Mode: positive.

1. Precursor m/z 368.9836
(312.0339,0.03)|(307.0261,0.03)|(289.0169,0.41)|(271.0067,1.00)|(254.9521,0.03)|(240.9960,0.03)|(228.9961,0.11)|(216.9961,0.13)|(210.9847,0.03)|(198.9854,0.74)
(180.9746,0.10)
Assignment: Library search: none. Tentative formulas, best first: C8H11NaO13P+ 0.33. Precursor loses HPO3 to 289.0169, H3PO4 to 271.0067. Elutes at 21 s.

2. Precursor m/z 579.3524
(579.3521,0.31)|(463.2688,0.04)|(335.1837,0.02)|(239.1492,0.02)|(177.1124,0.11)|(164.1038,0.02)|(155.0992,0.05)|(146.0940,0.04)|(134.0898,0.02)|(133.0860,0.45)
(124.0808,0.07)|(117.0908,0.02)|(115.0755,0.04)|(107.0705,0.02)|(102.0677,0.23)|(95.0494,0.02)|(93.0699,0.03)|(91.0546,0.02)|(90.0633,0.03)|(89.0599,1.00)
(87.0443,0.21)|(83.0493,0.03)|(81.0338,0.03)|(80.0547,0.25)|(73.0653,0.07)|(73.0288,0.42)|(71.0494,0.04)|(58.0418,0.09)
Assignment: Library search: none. Tentative formulas, best first: C32H51O9+ 0.55. Top candidate: [M+H]+ of C32H50O9. Low-mass fragments fit 133.0860 C6H13O3+, 89.0599 C4H9O2+, 87.0443 C4H7O2+, 73.0653 C4H9O+, 73.0288 C3H5O2+. Elutes at 215 s.

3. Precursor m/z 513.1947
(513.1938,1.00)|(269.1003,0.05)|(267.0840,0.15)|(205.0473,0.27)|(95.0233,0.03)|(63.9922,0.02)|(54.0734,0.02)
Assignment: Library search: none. Tentative formulas, best first: C22H34NaO12+ 0.59. Top candidate: [M+Na]+ of C22H34O12. Elutes at 146 s.

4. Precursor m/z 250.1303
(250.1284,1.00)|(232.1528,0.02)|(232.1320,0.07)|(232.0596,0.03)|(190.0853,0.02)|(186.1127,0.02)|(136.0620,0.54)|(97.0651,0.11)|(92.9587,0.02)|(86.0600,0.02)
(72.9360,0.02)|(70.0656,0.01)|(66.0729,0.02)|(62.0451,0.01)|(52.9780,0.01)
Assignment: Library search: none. Tentative formulas, best first: C11H16N5O2+ 0.64. Low-mass fragments fit 136.0620 C5H6N5+, 97.0651 C6H9O+. Elutes at 31 s.

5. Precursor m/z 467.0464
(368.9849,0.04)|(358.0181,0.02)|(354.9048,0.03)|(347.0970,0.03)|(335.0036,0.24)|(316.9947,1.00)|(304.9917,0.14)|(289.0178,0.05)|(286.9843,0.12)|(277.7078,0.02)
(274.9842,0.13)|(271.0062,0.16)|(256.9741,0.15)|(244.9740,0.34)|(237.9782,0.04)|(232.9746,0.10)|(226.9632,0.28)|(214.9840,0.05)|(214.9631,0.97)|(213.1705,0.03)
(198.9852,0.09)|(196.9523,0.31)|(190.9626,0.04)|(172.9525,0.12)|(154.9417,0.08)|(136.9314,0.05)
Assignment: Likely inorganic or metal-containing ion. Estimated probability 0.65. Elutes at 20 s.

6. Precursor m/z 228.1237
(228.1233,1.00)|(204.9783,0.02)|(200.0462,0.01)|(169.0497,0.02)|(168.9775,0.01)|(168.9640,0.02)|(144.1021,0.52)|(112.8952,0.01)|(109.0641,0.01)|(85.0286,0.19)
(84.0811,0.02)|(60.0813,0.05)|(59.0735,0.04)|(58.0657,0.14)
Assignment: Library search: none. Tentative formulas, best first: C11H18NO4+ 0.55. Low-mass fragments fit 144.1021 C7H14NO2+, 85.0286 C4H5O2+, 60.0813 C3H10N+, 58.0657 C3H8N+. Elutes at 15 s.

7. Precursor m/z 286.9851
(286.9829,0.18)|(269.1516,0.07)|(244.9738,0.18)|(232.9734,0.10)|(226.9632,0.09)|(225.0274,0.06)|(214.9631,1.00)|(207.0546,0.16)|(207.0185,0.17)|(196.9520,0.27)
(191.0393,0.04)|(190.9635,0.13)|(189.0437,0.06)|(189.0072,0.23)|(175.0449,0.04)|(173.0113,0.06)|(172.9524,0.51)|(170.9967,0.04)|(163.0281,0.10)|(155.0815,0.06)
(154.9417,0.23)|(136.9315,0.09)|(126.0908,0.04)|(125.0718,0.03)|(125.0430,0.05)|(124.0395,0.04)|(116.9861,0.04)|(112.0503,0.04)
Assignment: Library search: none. No formula scored well. Precursor loses C2H2O to 244.9738, HPO3 to 207.0185, H3PO4 to 189.0072, C5H8O4 to 154.9417. Elutes at 25 s.

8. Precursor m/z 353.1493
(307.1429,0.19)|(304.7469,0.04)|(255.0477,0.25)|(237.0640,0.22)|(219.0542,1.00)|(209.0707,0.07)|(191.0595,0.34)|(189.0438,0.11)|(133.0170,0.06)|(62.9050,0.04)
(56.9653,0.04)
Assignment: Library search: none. Tentative formulas, best first: C12H25N4O6S+ 0.19; C16H27NaO5P+ 0.08. Precursor loses CH2O2 to 307.1429. Elutes at 36 s.

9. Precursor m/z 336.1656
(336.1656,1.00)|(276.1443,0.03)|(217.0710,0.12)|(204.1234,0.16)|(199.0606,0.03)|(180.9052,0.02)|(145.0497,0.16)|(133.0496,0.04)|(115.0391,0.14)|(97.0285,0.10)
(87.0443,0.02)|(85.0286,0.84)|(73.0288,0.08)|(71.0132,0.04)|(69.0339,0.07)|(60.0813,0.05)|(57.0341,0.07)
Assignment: Ion C14H26NO8+, likely [M+H]+ of C14H25NO8; structure open. Likely class: Fatty Acyls. Estimated probability 0.71. Elutes at 18 s.

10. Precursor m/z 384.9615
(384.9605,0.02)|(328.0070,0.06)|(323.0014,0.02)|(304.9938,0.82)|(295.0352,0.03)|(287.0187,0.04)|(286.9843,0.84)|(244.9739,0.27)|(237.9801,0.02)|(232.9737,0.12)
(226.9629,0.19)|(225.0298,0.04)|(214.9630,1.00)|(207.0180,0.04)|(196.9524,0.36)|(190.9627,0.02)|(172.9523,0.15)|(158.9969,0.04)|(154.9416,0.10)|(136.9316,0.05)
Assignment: Likely inorganic or metal-containing ion. Estimated probability 0.80. Elutes at 23 s.

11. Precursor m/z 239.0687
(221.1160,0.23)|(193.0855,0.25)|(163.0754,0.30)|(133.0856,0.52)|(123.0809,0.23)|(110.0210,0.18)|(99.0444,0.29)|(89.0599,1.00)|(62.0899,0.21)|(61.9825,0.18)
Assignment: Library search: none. No formula scored well. Low-mass fragments fit 133.0856 C6H13O3+, 99.0444 C5H7O2+, 89.0599 C4H9O2+. Elutes at 71 s.

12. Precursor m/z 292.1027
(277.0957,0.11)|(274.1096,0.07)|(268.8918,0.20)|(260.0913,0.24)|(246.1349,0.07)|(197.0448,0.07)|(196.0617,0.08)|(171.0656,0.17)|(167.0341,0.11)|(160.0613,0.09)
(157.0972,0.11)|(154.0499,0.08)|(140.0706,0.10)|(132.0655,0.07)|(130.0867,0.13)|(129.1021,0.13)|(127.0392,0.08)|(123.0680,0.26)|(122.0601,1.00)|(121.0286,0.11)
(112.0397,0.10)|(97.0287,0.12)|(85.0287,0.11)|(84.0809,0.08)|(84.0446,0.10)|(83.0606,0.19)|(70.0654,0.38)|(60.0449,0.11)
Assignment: Ion C11H18NO8+, likely [M+H]+ of C11H17NO8; structure open. Estimated probability 0.75. Elutes at 27 s.
Candidates, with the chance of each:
  5-N-Acetyl-2-deoxy-2,3-didehydro-neuraminic acid, CC(=O)NC1C(O)C=C(C(=O)O)OC1C(O)C(O)CO as [M+H]+, p=11%
  CC(=O)NC1C=C(C(=O)O)OC(C(O)C(O)CO)C1O as [M+H]+, p=4%
  N-acetylneuraminate, CC(=O)NC1C(O)CC(O)(C(=O)O)OC1C(O)C(O)CO as [M+H-H2O]+, p=3%
  other, p=82%

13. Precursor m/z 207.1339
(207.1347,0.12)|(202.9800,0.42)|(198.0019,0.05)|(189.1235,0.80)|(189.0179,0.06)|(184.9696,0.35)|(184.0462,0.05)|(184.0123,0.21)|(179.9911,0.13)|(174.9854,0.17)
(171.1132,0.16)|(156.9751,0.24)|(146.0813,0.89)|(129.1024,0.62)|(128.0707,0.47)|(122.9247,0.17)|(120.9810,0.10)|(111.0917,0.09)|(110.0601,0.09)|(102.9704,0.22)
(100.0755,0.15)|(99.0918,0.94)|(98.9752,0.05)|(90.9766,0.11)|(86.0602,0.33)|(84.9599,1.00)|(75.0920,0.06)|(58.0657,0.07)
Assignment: Best ion formula, uncertain: C8H19N2O4+. Estimated probability 0.55. Elutes at 15 s.

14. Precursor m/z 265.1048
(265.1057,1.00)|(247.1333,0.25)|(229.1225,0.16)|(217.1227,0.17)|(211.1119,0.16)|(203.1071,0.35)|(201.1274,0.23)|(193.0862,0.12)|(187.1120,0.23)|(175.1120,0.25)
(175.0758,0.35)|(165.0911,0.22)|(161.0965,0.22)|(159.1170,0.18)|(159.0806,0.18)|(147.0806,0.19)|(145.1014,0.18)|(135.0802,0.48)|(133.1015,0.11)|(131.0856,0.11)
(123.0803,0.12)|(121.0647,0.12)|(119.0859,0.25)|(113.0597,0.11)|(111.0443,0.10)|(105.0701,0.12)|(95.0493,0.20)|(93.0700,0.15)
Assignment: Best ion formula, uncertain: C12H18NaO5+. This scan alone may not settle the call. Estimated probability 0.69. Elutes at 93 s.

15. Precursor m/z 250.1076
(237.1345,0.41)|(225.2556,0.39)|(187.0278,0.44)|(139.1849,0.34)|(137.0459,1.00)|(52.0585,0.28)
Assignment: Composition C13H16NO4+; not identified further. Another ion of the same compound would help confirm this. Elutes at 49 s.

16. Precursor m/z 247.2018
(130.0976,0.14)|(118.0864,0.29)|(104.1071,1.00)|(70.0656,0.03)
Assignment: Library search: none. Tentative formulas, best first: C12H27N2O3+ 0.81. Top candidate: [M+H]+ of C12H26N2O3. Low-mass fragments fit 118.0864 C5H12NO2+, 104.1071 C5H14NO+. Elutes at 18 s.

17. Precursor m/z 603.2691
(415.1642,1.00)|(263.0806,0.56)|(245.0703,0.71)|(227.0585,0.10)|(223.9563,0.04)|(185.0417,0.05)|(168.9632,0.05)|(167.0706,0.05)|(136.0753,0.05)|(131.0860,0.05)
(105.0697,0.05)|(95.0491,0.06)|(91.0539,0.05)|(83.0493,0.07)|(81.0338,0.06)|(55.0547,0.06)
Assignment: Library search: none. No formula scored well. Low-mass fragments fit 131.0860 C10H11+, 105.0697 C8H9+, 95.0491 C6H7O+, 83.0493 C5H7O+, 81.0338 C5H5O+, 55.0547 C4H7+. Elutes at 177 s.

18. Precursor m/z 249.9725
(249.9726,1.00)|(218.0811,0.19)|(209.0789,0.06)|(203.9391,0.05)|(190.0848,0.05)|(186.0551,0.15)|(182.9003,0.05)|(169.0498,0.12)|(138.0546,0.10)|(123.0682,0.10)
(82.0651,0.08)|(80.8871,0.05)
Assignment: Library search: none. No formula scored well. Elutes at 56 s.

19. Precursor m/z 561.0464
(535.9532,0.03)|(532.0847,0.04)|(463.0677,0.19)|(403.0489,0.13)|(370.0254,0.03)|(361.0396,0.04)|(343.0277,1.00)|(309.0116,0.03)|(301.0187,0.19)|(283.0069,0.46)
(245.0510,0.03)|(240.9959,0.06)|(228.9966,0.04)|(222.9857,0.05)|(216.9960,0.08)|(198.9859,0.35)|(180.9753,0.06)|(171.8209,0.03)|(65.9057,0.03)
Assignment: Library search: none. No formula scored well. Elutes at 23 s.

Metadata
Sample origin: Homo sapiens
Mass spectrometer: Q Exactive
Treatment: bacteriophage therapy with antibiotics
Extract: methanol-water (4:1)
Time: day 14
Material: saliva swab
Clinical group: Staphylococcus aureus device infection
Method: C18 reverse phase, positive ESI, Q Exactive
Study: Bacteriophage
Repository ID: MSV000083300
